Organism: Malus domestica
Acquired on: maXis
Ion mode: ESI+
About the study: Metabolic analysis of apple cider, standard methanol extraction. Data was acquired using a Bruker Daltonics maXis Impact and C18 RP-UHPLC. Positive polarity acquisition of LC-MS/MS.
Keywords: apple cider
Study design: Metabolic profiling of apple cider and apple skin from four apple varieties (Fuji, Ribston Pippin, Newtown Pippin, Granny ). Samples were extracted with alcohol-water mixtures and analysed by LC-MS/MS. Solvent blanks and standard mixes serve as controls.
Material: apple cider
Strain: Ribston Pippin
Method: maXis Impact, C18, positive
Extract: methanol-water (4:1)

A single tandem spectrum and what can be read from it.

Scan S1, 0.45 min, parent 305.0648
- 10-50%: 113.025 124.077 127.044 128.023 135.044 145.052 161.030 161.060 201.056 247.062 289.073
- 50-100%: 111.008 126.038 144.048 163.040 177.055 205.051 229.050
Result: Low-mass fragments fit 124.077 C7H10NO+, 111.008 C5H3O3+. Formula: undetermined. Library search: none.
